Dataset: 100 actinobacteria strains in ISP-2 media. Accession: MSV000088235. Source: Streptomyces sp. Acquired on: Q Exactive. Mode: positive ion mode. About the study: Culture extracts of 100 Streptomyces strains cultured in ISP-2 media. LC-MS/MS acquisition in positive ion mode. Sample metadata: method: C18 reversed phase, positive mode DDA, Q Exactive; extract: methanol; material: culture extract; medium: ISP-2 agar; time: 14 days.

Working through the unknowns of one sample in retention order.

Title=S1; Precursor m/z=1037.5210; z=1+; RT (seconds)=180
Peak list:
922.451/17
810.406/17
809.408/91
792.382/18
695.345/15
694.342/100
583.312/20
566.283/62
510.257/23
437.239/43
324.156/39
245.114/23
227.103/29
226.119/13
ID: Likely formula C24H37N5O7 ([2M+Na]+, ion C48H74N10NaO14+). Another ion of the same compound would help confirm this.

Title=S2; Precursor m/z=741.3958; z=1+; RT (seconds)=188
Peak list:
741.394/58 precursor
724.367/13 C36H50N7O9+ loss of NH3
594.326/18
513.290/10
512.287/60
485.295/11
484.293/73
365.219/51
337.224/46
230.114/100
217.134/14 C13H17N2O+
183.150/17 C10H19N2O+
155.082/17 C7H11N2O2+
120.081/10 C8H10N+
ID: Tentatively CCC(C)C(NC(=O)C1CCCN1C(=O)CNC(=O)C1CCCN1C(=O)C(N)Cc1ccccc1)C(=O)N1CCCC1C(=O)NC(CC(N)=O)C(=O)O or a related isomer (C36H52N8O9, [M+H]+).
Possible structures for C36H52N8O9 [M+H]+ (probability): CCC(C)C(NC(=O)C1CCCN1C(=O)CNC(=O)C1CCCN1C(=O)C(N)Cc1ccccc1)C(=O)N1CCCC1C(=O)NC(CC(N)=O)C(=O)O, p=0.54; CC(C)CC(NC(=O)C1CCCN1C(=O)CNC(=O)C1CCCN1C(=O)C(N)Cc1ccccc1)C(=O)N1CCCC1C(=O)NC(CC(N)=O)C(=O)O (in silico), p=0.03; other, p=0.43

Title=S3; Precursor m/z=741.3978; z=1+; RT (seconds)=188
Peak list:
741.394/64 precursor
724.365/10 C36H50N7O9+ loss of NH3
594.326/13
513.291/9
512.287/66
485.295/11
484.293/73
467.265/11
365.219/41
337.224/41
230.114/100
217.134/12 C13H17N2O+
183.149/14 C10H19N2O+
155.082/15 C7H11N2O2+
ID: Tentatively CCC(C)C(NC(=O)C1CCCN1C(=O)CNC(=O)C1CCCN1C(=O)C(N)Cc1ccccc1)C(=O)N1CCCC1C(=O)NC(CC(N)=O)C(=O)O or a related isomer (C36H52N8O9, [M+H]+).
Possible structures for C36H52N8O9 [M+H]+ (probability): CCC(C)C(NC(=O)C1CCCN1C(=O)CNC(=O)C1CCCN1C(=O)C(N)Cc1ccccc1)C(=O)N1CCCC1C(=O)NC(CC(N)=O)C(=O)O, p=0.55; CC(C)CC(NC(=O)C1CCCN1C(=O)CNC(=O)C1CCCN1C(=O)C(N)Cc1ccccc1)C(=O)N1CCCC1C(=O)NC(CC(N)=O)C(=O)O (in silico), p=0.03; other, p=0.42

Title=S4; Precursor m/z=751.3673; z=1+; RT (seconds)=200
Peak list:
751.368/15 precursor
490.238/14
489.235/100 C24H33N4O7+
461.240/28
360.192/30 C19H26N3O4+
342.182/27 C19H24N3O3+
326.172/73 C15H24N3O5+
263.139/96 C14H19N2O3+
261.124/42 C14H17N2O3+
233.129/32 C13H17N2O2+
197.129/35 C10H17N2O2+
169.134/32 C9H17N2O+
166.087/50 C9H12NO2+
136.076/18 C8H10NO+
ID: Likely CC(C)C(NC(=O)C1CCCN1C(=O)C(N)Cc1ccc(O)cc1)C(=O)NC(CCC(=O)O)C(=O)N1CCCC1C(=O)NC(Cc1ccccc1)C(=O)O or a close isomer (C38H50N6O10, [M+H]+).
Possible structures for C38H50N6O10 [M+H]+ (probability): CC(C)C(NC(=O)C1CCCN1C(=O)C(N)Cc1ccc(O)cc1)C(=O)NC(CCC(=O)O)C(=O)N1CCCC1C(=O)NC(Cc1ccccc1)C(=O)O, p=0.79; other, p=0.21

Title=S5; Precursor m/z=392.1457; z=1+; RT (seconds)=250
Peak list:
350.135/20 C16H20N3O6+ loss of C2H2O
333.128/4
332.124/35 C16H18N3O5+ loss of C2H4O2
206.045/21 C10H8NO4+
205.061/13 C10H9N2O3+
142.086/20 C7H12NO2+
100.076/100 C5H10NO+
ID: Likely formula C18H21N3O7 ([M+H]+, ion C18H22N3O7+). Likely class: Carboxylic acids and derivatives.
Possible structures for C18H21N3O7 [M+H]+ (probability): CC(=O)N(O)CCCCC(NC(=O)c1coc(-c2ccccc2O)n1)C(=O)O (in silico), p=0.19; other, p=0.81

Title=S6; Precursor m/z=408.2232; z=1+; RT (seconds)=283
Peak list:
171.102/23 C9H15O3+
169.086/37 C9H13O3+
137.096/24 C9H13O+
131.070/66 C6H11O3+
125.060/33 C7H9O2+
123.081/65 C8H11O+
121.101/28 C9H13+
115.076/94 C6H11O2+
113.060/95 C6H9O2+
111.081/48 C7H11O+
111.044/34 C6H7O2+
109.101/24 C8H13+
109.065/69 C7H9O+
101.060/100 C5H9O2+
ID: Likely formula C18H30O9 ([M+NH4]+, ion C18H34NO9+).

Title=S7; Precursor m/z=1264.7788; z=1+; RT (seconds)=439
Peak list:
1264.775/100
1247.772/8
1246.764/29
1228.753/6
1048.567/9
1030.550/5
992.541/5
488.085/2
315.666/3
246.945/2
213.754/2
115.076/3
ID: Precursor loses H2O to 1246.764, 2 H2O to 1228.753. Fragments with one fitting formula: 115.076 C6H11O2+. Formula: undetermined. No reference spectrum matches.

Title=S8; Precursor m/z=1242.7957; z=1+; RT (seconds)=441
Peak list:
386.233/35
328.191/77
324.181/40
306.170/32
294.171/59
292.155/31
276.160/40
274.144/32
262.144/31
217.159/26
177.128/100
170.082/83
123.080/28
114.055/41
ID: Fragments with one fitting formula: 170.082 C8H12NO3+, 123.080 C8H11O+, 114.055 C5H8NO2+. Formula: undetermined. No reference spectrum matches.

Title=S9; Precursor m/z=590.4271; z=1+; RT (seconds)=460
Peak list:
447.260/7 C22H39O9+
335.259/7
292.236/9
291.232/67 C19H31O2+
273.222/7 C19H29O+
247.206/35 C17H27O+
209.117/13 C12H17O3+
177.112/25
165.091/31 C10H13O2+
147.081/7 C10H11O+
133.086/100
131.070/7 C6H11O3+
123.081/7 C8H11O+
121.065/19 C8H9O+
ID: Tentatively CCCCCCCCCc1ccc(OCCOCCOCCOCCOCCOCCOCCOCCO)cc1 or a related isomer (C31H56O9, [M+NH4]+).
Possible structures for C31H56O9 [M+NH4]+ (probability): CCCCCCCCCc1ccc(OCCOCCOCCOCCOCCOCCOCCOCCO)cc1, p=0.32; CCCCCCC(C)(C)c1ccc(OCCOCCOCCOCCOCCOCCOCCOCCO)cc1, p=0.06; CCC(C)CCC(CC)c1ccc(OCCOCCOCCOCCOCCOCCOCCOCCO)cc1, p=0.04; CCCCC(CCCC)c1ccc(OCCOCCOCCOCCOCCOCCOCCOCCO)cc1, p=0.04; CCCCCC(C)(CC)c1ccc(OCCOCCOCCOCCOCCOCCOCCOCCO)cc1, p=0.03; other, p=0.51

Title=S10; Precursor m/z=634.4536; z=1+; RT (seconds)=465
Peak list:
291.232/71 C19H31O2+
283.115/7
247.206/25 C17H27O+
209.118/16 C12H17O3+
191.107/8 C12H15O2+
177.112/24 C8H17O4+
165.091/28 C10H13O2+
149.096/11 C10H13O+
147.081/14 C10H11O+
133.086/100 C6H13O3+
131.071/11 C6H11O3+
123.081/14 C8H11O+
121.101/8 C9H13+
121.065/25 C8H9O+
ID: [M+NH4]+ of C33H60O10; best candidate, uncertain: Nonoxynol-9, CCCCCCCCCc1ccc(OCCOCCOCCOCCOCCOCCOCCOCCOCCO)cc1.
Possible structures for C33H60O10 [M+NH4]+ (probability): Nonoxynol-9, CCCCCCCCCc1ccc(OCCOCCOCCOCCOCCOCCOCCOCCOCCO)cc1, p=0.63; CCC(C)CC(C)(CC)c1ccc(OCCOCCOCCOCCOCCOCCOCCOCCOCCO)cc1, p=0.06; CCC(C)CCC(CC)c1ccc(OCCOCCOCCOCCOCCOCCOCCOCCOCCO)cc1, p=0.05; CCCCCCC(C)(C)c1ccc(OCCOCCOCCOCCOCCOCCOCCOCCOCCO)cc1, p=0.04; other, p=0.22

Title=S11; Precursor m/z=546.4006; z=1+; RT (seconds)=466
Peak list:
529.374/6 C29H53O8+ loss of NH3
403.233/12 C20H35O8+
335.258/7
291.232/59 C19H31O2+
247.206/24 C17H27O+
209.118/24 C12H17O3+
177.112/21
165.091/40 C10H13O2+
163.112/6 C11H15O+
149.096/6 C10H13O+
147.081/11 C10H11O+
133.086/100
123.081/14 C8H11O+
121.065/32 C8H9O+
ID: Tentatively CCCCCCCCCc1ccc(OCCOCCOCCOCCOCCOCCOCCO)cc1 or a related isomer (C29H52O8, [M+NH4]+).
Possible structures for C29H52O8 [M+NH4]+ (probability): CCCCCCCCCc1ccc(OCCOCCOCCOCCOCCOCCOCCO)cc1, p=0.21; CCCCCCC(C)(C)c1ccc(OCCOCCOCCOCCOCCOCCOCCO)cc1, p=0.17; other, p=0.62

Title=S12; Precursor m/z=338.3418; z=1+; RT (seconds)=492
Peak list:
338.342/100 precursor
321.316/44 C22H41O+ loss of NH3
303.305/61 C22H39+ loss of H2O + NH3
209.079/46
149.133/41 C11H17+
135.117/32 C10H15+
123.117/23 C9H15+
123.042/20
121.101/28 C9H13+
114.092/21 C6H12NO+
111.117/30 C8H15+
111.081/21 C7H11O+
109.101/41 C8H13+
107.086/20 C8H11+
ID: A weak lead: FA 22:1 amide, C22H43NO, [M+H]+.

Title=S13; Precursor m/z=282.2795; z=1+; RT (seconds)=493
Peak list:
282.280/100 precursor
265.253/44 C18H33O+ loss of NH3
247.242/52 C18H31+ loss of H2O + NH3
163.148/19
149.133/28 C11H17+
135.117/35 C10H15+
128.107/15 C7H14NO+
125.096/14 C8H13O+
121.101/20 C9H13+
114.092/23 C6H12NO+
111.117/28 C8H15+
111.081/14 C7H11O+
109.101/25 C8H13+
107.086/14 C8H11+
ID: A weak lead: FA 18:1 amide, C18H35NO, [M+H]+.

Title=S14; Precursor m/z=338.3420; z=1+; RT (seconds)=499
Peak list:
338.342/100 precursor
321.316/53 C22H41O+ loss of NH3
303.305/58 C22H39+ loss of H2O + NH3
209.079/47
163.148/23 C12H19+
151.148/19 C11H19+
149.133/40 C11H17+
135.117/42 C10H15+
123.117/20 C9H15+
121.101/30 C9H13+
114.092/19 C6H12NO+
111.117/31 C8H15+
109.101/37 C8H13+
107.086/20 C8H11+
ID: A weak lead: FA 22:1 amide, C22H43NO, [M+H]+.

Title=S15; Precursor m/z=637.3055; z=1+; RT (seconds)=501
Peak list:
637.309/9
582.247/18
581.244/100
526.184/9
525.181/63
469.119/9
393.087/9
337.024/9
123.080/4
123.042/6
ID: Precursor loses C4H8 to 581.244. Formula candidates: C27H50NaO15+, score 0.21. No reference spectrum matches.
